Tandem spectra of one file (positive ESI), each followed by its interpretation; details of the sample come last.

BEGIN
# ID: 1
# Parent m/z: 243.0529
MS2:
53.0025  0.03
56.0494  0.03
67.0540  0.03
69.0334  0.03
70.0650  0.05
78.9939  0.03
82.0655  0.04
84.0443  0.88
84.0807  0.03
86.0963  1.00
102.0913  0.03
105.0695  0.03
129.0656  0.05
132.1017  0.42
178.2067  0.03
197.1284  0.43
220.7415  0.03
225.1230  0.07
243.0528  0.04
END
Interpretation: Tentative composition C11H12KN2O2+. Another ion of the same compound would help confirm this. RT = 160 s

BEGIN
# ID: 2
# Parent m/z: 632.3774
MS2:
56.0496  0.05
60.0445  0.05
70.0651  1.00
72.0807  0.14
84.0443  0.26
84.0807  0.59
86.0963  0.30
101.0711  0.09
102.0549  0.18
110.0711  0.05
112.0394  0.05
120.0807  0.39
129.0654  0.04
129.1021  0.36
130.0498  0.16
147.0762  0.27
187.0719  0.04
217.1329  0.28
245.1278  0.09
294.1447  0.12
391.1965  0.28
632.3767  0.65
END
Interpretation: C31H50N7O7+; most likely C31H49N7O7 as [M+H]+. No structure assigned. Likely class: Polypeptides. Confidence 0.90. RT = 235 s.
Fragment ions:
- m/z 56.0496 C3H6N+
- m/z 60.0445 C2H6NO+
- m/z 70.0651 C4H8N+
- m/z 72.0807 C4H10N+
- m/z 84.0443 C4H6NO+
- m/z 84.0807 C5H10N+
- m/z 86.0963 C5H12N+
- m/z 101.0711 C4H9N2O+
- m/z 102.0549 C4H8NO2+
- m/z 110.0711 C5H8N3+
- m/z 112.0394 C5H6NO2+
- m/z 120.0807 C8H10N+
- m/z 129.0654 C5H9N2O2+
- m/z 129.1021 C6H13N2O+
- m/z 130.0498 C5H8NO3+
- m/z 147.0762 C5H11N2O3+
- m/z 217.1329 C13H17N2O+
- m/z 245.1278 C14H17N2O2+
- m/z 391.1965 C19H27N4O5+
- m/z 632.3767 precursor

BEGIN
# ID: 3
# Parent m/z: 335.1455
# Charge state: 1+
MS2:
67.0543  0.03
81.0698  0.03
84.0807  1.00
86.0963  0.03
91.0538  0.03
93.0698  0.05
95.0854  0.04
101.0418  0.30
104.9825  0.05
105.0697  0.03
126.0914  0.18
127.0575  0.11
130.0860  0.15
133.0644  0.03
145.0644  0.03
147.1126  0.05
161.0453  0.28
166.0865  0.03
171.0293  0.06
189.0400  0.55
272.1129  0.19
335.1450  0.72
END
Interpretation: [M+H]+ of C14H26N2O3S2, probably Lipoyllysine, NC(CCCCNC(=O)CCCCC1CCSS1)C(=O)O. Likely class: Dithiolanes. Confidence 0.71. RT = 259 s.
Fragment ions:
- m/z 84.0807 C5H10N+
- m/z 93.0698 C7H9+
- m/z 95.0854 C7H11+
- m/z 101.0418 C5H9S+
- m/z 104.9825 C3H5S2+
- m/z 126.0914 C7H12NO+
- m/z 127.0575 C7H11S+
- m/z 130.0860 C6H12NO2+ (*CCCCC(N)C(=O)O)
- m/z 147.1126 C6H15N2O2+ (*NCCCCC(N)C(=O)O)
- m/z 161.0453 C7H13S2+ (*CCCCC1CCSS1)
- m/z 171.0293 C8H11S2+
- m/z 189.0400 C8H13OS2+ (*C(=O)CCCCC1CCSS1)
- m/z 272.1129 C13H22NOS2+
- m/z 335.1450 precursor
Possible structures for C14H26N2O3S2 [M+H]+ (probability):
- Lipoyllysine, NC(CCCCNC(=O)CCCCC1CCSS1)C(=O)O 0.71
- 6-amino-2-[5-(dithiolan-3-yl)pentanoylamino]hexanoic acid, NCCCCC(NC(=O)CCCCC1CCSS1)C(=O)O 0.04
- something else 0.25

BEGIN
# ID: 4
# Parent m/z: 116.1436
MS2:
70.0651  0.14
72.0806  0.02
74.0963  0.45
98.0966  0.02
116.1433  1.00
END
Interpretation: C7H18N+; most likely C7H17N as [M+H]+. No structure assigned. Likely class: Organonitrogen compounds. Confidence 0.88. RT = 226 s.
Fragment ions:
- m/z 72.0806 C4H10N+
- m/z 74.0963 C4H12N+
- m/z 116.1433 precursor

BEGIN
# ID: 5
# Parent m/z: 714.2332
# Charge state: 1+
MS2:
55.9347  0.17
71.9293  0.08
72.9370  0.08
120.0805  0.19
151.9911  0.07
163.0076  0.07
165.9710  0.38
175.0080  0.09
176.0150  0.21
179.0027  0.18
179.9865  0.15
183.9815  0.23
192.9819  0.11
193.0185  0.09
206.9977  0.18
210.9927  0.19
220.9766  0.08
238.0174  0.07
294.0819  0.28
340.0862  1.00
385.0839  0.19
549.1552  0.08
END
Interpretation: Low-mass fragments fit 120.0805 C8H10N+. Possible markers: 120.0805 (phenylalanine immonium). RT = 105 s

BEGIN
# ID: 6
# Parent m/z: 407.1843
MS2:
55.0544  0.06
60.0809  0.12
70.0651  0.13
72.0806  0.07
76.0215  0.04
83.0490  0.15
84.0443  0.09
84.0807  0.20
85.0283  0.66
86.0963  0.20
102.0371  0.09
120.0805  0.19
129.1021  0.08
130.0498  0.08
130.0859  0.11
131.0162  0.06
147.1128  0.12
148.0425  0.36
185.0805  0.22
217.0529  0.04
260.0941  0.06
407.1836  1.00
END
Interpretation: Formula candidates: C17H31N2O7S+ (score 0.60, explains 100%). Under C17H31N2O7S+: main product ions: 260.0941 C11H18NO4S+, 217.0529 C9H13O4S+, 185.0805 C9H13O4+, 148.0425 C5H10NO2S+, 147.1128 C6H15N2O2+, 131.0162 C5H7O2S+, 130.0859 C6H12NO2+, 130.0498 C5H8NO3+, 129.1021 C6H13N2O+, 120.0805 C8H10N+, 102.0371 C4H8NS+, 86.0963 C5H12N+, 85.0283 C4H5O2+, 84.0807 C5H10N+, 84.0443 C4H6NO+, 83.0490 C5H7O+, 76.0215 C2H6NS+, 72.0806 C4H10N+, 70.0651 C4H8N+, 60.0809 C3H10N+, 55.0544 C4H7+. RT = 195 s

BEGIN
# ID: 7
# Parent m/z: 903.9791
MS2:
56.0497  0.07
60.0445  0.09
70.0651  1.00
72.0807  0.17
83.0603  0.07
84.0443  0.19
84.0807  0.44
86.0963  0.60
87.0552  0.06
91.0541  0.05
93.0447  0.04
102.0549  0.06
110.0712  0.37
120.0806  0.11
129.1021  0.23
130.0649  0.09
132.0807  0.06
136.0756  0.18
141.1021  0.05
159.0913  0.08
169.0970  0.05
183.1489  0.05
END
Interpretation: Low-mass fragments fit 159.0913 C10H11N2+, 136.0756 C8H10NO+, 132.0807 C9H10N+, 130.0649 C9H8N+, 129.1021 C6H13N2O+, 120.0806 C8H10N+, 110.0712 C5H8N3+, 102.0549 C4H8NO2+, 87.0552 C3H7N2O+, 86.0963 C5H12N+, 84.0807 C5H10N+, 84.0443 C4H6NO+, 83.0603 C4H7N2+, 72.0807 C4H10N+, 70.0651 C4H8N+, 60.0445 C2H6NO+, 56.0497 C3H6N+. Possible markers: 136.0756 (tyrosine immonium), 110.0712 (histidine immonium), 86.0963 (leucine or isoleucine immonium). RT = 289 s

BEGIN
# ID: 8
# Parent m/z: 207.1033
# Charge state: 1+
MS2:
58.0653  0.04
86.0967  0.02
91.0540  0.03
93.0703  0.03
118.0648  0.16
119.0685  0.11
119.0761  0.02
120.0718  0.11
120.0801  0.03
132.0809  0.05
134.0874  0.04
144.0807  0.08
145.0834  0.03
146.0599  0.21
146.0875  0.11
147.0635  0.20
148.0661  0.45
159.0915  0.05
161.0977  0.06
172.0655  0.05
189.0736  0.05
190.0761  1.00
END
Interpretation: Tentative composition C11H13N2O2+. The selected precursor is its M+2 isotope peak. RT = 165 s

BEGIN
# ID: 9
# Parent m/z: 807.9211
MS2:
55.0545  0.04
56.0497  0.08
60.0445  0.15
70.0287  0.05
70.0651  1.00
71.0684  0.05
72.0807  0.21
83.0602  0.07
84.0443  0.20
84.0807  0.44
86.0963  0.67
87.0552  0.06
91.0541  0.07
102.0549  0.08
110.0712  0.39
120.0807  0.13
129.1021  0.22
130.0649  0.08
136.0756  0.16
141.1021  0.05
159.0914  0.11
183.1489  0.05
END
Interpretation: Low-mass fragments fit 159.0914 C10H11N2+, 136.0756 C8H10NO+, 130.0649 C9H8N+, 129.1021 C6H13N2O+, 120.0807 C8H10N+, 110.0712 C5H8N3+, 102.0549 C4H8NO2+, 91.0541 C7H7+, 87.0552 C3H7N2O+, 86.0963 C5H12N+, 84.0807 C5H10N+, 84.0443 C4H6NO+, 83.0602 C4H7N2+, 72.0807 C4H10N+, 70.0651 C4H8N+, 60.0445 C2H6NO+, 56.0497 C3H6N+. Possible markers: 136.0756 (tyrosine immonium), 110.0712 (histidine immonium), 86.0963 (leucine or isoleucine immonium). RT = 289 s

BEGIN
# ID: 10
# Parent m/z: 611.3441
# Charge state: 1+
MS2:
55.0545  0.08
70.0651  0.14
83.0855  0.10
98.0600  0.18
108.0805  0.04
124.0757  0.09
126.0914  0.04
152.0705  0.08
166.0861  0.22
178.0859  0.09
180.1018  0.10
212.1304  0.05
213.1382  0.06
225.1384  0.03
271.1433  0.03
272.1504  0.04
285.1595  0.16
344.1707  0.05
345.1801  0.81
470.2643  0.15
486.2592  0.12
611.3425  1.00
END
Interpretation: C33H47N4O7+; most likely C33H46N4O7 as [M+H]+. No structure assigned. Likely class: Tetrapyrroles and derivatives. Confidence 0.83. RT = 269 s.
Fragment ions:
- m/z 55.0545 C4H7+
- m/z 70.0651 C4H8N+
- m/z 83.0855 C6H11+
- m/z 98.0600 C5H8NO+
- m/z 108.0805 C7H10N+
- m/z 124.0757 C7H10NO+
- m/z 126.0914 C7H12NO+
- m/z 152.0705 C8H10NO2+
- m/z 166.0861 C9H12NO2+
- m/z 178.0859 C10H12NO2+
- m/z 180.1018 C10H14NO2+
- m/z 213.1382 C14H17N2+
- m/z 285.1595 C17H21N2O2+
- m/z 344.1707 C16H26NO7+
- m/z 345.1801 C19H25N2O4+
- m/z 470.2643 C26H36N3O5+
- m/z 486.2592 C26H36N3O6+
- m/z 611.3425 precursor
Possible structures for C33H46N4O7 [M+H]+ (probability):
- CCC1C(C=C2NC(Cc3[nH]c(CC4NC(=O)C(C(C)O)=C4C)c(C)c3CCC(=O)O)=C(CCC(=O)O)C2C)NC(=O)C1C 0.09
- CCC1C(CC2=NC(Cc3[nH]c(CC4NC(=O)C(CCO)=C4C)c(C)c3CCC(=O)O)C(CCC(=O)O)=C2C)NC(=O)C1C (in silico) 0.07
- CCC1=C(C)C(Cc2[nH]c(Cc3[nH]c(CC4NC(=O)C(C)C4CCO)c(C)c3CCC(=O)O)c(CCC(=O)O)c2C)NC1=O (in silico) 0.04
- something else 0.80

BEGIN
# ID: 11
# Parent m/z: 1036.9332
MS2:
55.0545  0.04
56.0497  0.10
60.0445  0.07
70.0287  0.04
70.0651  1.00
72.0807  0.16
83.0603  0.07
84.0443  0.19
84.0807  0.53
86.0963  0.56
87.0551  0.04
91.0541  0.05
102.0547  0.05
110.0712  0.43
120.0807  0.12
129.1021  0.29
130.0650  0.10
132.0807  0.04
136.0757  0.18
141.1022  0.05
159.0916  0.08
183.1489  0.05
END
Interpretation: Low-mass fragments fit 159.0916 C10H11N2+, 136.0757 C8H10NO+, 130.0650 C9H8N+, 129.1021 C6H13N2O+, 120.0807 C8H10N+, 110.0712 C5H8N3+, 86.0963 C5H12N+, 84.0807 C5H10N+, 84.0443 C4H6NO+, 83.0603 C4H7N2+, 72.0807 C4H10N+, 70.0651 C4H8N+, 60.0445 C2H6NO+, 56.0497 C3H6N+. Possible markers: 136.0757 (tyrosine immonium), 110.0712 (histidine immonium), 86.0963 (leucine or isoleucine immonium). RT = 289 s

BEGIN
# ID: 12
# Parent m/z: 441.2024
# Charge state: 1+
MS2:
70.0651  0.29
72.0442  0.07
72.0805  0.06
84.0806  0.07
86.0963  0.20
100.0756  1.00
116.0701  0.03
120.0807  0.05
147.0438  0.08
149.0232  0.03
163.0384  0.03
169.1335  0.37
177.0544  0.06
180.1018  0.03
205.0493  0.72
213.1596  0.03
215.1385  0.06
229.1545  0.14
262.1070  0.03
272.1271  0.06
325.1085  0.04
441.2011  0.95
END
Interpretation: Formula candidates: C24H29N2O6+ (score 0.36, explains 100%). Low-mass fragments fit 169.1335 C9H17N2O+, 120.0807 C8H10N+, 100.0756 C5H10NO+, 86.0963 C5H12N+, 84.0806 C5H10N+, 72.0805 C4H10N+, 72.0442 C3H6NO+, 70.0651 C4H8N+. Possible markers: 86.0963 (leucine or isoleucine immonium), 70.0651 (proline immonium). RT = 259 s

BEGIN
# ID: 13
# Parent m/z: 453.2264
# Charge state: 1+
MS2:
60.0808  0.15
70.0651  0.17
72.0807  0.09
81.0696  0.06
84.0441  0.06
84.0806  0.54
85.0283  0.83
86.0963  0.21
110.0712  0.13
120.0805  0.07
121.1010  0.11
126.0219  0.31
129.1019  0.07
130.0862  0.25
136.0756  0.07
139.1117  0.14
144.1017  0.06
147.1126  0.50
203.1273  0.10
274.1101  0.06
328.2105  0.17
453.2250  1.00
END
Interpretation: Formula candidates: C19H37N2O8S+ (score 0.14, explains 96%). Low-mass fragments fit 147.1126 C6H15N2O2+, 144.1017 C7H14NO2+, 139.1117 C9H15O+, 136.0756 C8H10NO+, 130.0862 C6H12NO2+, 129.1019 C6H13N2O+, 121.1010 C9H13+, 120.0805 C8H10N+, 110.0712 C5H8N3+, 86.0963 C5H12N+, 85.0283 C4H5O2+, 84.0806 C5H10N+, 84.0441 C4H6NO+, 81.0696 C6H9+, 72.0807 C4H10N+, 70.0651 C4H8N+, 60.0808 C3H10N+. Possible markers: 110.0712 (histidine immonium), 86.0963 (leucine or isoleucine immonium), 85.0283 (the acylcarnitine marker). RT = 230 s

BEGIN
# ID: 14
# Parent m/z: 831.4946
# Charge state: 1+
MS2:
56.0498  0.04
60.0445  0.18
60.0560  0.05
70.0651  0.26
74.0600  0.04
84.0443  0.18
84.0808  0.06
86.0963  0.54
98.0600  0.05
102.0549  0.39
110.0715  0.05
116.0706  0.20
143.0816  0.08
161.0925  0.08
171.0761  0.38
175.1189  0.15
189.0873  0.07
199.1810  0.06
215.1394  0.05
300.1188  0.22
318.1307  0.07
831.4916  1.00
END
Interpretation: Tentative composition C36H67N10O12+. Confidence 0.52. RT = 237 s.
Fragment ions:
- m/z 56.0498 C3H6N+
- m/z 60.0445 C2H6NO+
- m/z 70.0651 C4H8N+
- m/z 74.0600 C3H8NO+
- m/z 84.0443 C4H6NO+
- m/z 84.0808 C5H10N+
- m/z 86.0963 C5H12N+
- m/z 98.0600 C5H8NO+
- m/z 102.0549 C4H8NO2+
- m/z 110.0715 C5H8N3+
- m/z 116.0706 C5H10NO2+
- m/z 143.0816 C6H11N2O2+
- m/z 161.0925 C6H13N2O3+
- m/z 171.0761 C7H11N2O3+
- m/z 175.1189 C6H15N4O2+
- m/z 199.1810 C11H23N2O+
- m/z 215.1394 C10H19N2O3+
- m/z 300.1188 C12H18N3O6+
- m/z 318.1307 C13H16N7O3+
- m/z 831.4916 precursor

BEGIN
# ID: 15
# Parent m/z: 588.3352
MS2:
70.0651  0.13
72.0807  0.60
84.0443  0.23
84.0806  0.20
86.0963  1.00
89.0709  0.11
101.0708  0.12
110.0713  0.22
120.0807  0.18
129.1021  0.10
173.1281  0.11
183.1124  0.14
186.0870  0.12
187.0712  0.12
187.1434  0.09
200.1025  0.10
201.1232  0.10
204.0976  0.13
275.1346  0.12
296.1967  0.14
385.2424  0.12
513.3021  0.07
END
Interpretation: Tentative composition C25H46N7O9+. Confidence 0.59. RT = 204 s.
Fragment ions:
- m/z 70.0651 C4H8N+
- m/z 72.0807 C4H10N+
- m/z 84.0443 C4H6NO+
- m/z 84.0806 C5H10N+
- m/z 86.0963 C5H12N+
- m/z 89.0709 C3H9N2O+
- m/z 101.0708 C4H9N2O+
- m/z 110.0713 C5H8N3+
- m/z 120.0807 C8H10N+
- m/z 129.1021 C6H13N2O+
- m/z 173.1281 C8H17N2O2+
- m/z 183.1124 C9H15N2O2+
- m/z 186.0870 C7H12N3O3+
- m/z 187.0712 C7H11N2O4+
- m/z 187.1434 C9H19N2O2+
- m/z 200.1025 C8H14N3O3+
- m/z 201.1232 C9H17N2O3+
- m/z 204.0976 C7H14N3O4+
- m/z 275.1346 C10H19N4O5+
- m/z 296.1967 C15H26N3O3+
- m/z 385.2424 C17H37O9+
- m/z 513.3021 C23H41N6O7+

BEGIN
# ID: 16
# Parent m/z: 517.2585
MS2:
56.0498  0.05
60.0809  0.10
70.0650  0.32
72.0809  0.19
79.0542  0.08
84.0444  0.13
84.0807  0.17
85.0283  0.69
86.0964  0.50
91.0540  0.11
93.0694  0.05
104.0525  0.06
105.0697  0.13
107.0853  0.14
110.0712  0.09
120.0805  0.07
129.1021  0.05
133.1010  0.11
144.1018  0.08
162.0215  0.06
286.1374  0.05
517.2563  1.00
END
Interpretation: Formula candidates: C25H37N6O4S+ (score 0.14, explains 100%). Low-mass fragments fit 144.1018 C7H14NO2+, 133.1010 C10H13+, 129.1021 C6H13N2O+, 120.0805 C8H10N+, 110.0712 C5H8N3+, 107.0853 C8H11+, 105.0697 C8H9+, 93.0694 C7H9+, 91.0540 C7H7+, 86.0964 C5H12N+, 85.0283 C4H5O2+, 84.0807 C5H10N+, 84.0444 C4H6NO+, 79.0542 C6H7+, 72.0809 C4H10N+, 70.0650 C4H8N+, 60.0809 C3H10N+, 56.0498 C3H6N+. Possible markers: 91.0540 (benzyl or tropylium), 86.0964 (leucine or isoleucine immonium), 85.0283 (the acylcarnitine marker). RT = 250 s

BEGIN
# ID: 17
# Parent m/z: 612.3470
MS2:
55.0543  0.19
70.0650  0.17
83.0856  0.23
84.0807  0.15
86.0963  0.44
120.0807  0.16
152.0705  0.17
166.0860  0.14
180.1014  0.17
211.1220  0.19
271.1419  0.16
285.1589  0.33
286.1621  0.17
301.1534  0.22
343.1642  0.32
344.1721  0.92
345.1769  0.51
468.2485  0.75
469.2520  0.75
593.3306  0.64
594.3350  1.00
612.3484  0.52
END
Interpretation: Mass differences fit H2O to 594.3350. Low-mass fragments fit 152.0705 C8H10NO2+, 120.0807 C8H10N+, 86.0963 C5H12N+, 84.0807 C5H10N+, 83.0856 C6H11+, 70.0650 C4H8N+, 55.0543 C4H7+. Possible markers: 120.0807 (phenylalanine immonium), 86.0963 (leucine or isoleucine immonium), 84.0807 (lysine or pipecolate immonium). RT = 280 s

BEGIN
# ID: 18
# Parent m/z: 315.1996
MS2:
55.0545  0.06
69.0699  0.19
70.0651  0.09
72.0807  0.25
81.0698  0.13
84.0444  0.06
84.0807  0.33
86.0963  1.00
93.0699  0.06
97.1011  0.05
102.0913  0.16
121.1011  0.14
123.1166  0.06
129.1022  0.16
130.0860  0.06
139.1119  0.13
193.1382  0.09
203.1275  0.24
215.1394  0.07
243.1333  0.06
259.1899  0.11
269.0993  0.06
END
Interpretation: Low-mass fragments fit 139.1119 C9H15O+, 130.0860 C6H12NO2+, 129.1022 C6H13N2O+, 123.1166 C9H15+, 121.1011 C9H13+, 102.0913 C5H12NO+, 97.1011 C7H13+, 93.0699 C7H9+, 86.0963 C5H12N+, 84.0807 C5H10N+, 84.0444 C4H6NO+, 81.0698 C6H9+, 72.0807 C4H10N+, 70.0651 C4H8N+, 69.0699 C5H9+, 55.0545 C4H7+. Possible markers: 86.0963 (leucine or isoleucine immonium), 84.0807 (lysine or pipecolate immonium). RT = 212 s

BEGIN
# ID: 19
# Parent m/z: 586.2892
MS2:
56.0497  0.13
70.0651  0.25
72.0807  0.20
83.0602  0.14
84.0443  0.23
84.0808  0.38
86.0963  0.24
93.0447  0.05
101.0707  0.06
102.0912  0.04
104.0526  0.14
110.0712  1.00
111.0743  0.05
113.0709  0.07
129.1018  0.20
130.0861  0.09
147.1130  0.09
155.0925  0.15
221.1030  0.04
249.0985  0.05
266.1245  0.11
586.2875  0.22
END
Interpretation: Low-mass fragments fit 155.0925 C6H11N4O+, 147.1130 C6H15N2O2+, 130.0861 C6H12NO2+, 129.1018 C6H13N2O+, 113.0709 C5H9N2O+, 110.0712 C5H8N3+, 101.0707 C4H9N2O+, 86.0963 C5H12N+, 84.0808 C5H10N+, 84.0443 C4H6NO+, 83.0602 C4H7N2+, 72.0807 C4H10N+, 70.0651 C4H8N+, 56.0497 C3H6N+. Possible markers: 110.0712 (histidine immonium), 86.0963 (leucine or isoleucine immonium), 84.0808 (lysine or pipecolate immonium). RT = 205 s

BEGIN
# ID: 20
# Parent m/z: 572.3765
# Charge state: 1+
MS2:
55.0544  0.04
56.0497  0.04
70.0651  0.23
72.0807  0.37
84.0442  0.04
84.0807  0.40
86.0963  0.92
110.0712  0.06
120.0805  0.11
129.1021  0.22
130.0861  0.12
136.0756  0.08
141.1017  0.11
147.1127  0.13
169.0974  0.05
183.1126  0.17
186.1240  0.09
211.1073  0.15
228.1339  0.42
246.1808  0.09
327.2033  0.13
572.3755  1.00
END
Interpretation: Low-mass fragments fit 169.0974 C8H13N2O2+, 147.1127 C6H15N2O2+, 136.0756 C8H10NO+, 130.0861 C6H12NO2+, 129.1021 C6H13N2O+, 120.0805 C8H10N+, 110.0712 C5H8N3+, 86.0963 C5H12N+, 84.0807 C5H10N+, 72.0807 C4H10N+, 70.0651 C4H8N+. Possible markers: 86.0963 (leucine or isoleucine immonium), 84.0807 (lysine or pipecolate immonium), 70.0651 (proline immonium). RT = 201 s

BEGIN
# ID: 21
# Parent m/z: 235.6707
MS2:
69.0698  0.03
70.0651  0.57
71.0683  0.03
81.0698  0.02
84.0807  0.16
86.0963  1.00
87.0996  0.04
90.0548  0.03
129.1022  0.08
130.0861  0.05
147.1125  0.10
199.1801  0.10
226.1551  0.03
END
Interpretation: No confident match or formula. RT = 202 s

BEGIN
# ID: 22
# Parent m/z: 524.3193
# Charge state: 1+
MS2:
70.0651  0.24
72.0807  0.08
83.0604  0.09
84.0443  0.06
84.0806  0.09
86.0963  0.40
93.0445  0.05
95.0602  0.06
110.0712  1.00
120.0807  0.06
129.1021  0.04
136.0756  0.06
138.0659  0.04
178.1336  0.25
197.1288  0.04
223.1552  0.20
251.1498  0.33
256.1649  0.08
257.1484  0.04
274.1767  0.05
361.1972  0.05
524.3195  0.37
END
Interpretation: Low-mass fragments fit 136.0756 C8H10NO+, 120.0807 C8H10N+, 110.0712 C5H8N3+, 95.0602 C5H7N2+, 93.0445 C5H5N2+, 86.0963 C5H12N+, 84.0806 C5H10N+, 84.0443 C4H6NO+, 83.0604 C4H7N2+, 72.0807 C4H10N+, 70.0651 C4H8N+. Possible markers: 110.0712 (histidine immonium), 86.0963 (leucine or isoleucine immonium), 70.0651 (proline immonium). RT = 249 s

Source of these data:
Source: Mus musculus
MS platform: Q Exactive
Study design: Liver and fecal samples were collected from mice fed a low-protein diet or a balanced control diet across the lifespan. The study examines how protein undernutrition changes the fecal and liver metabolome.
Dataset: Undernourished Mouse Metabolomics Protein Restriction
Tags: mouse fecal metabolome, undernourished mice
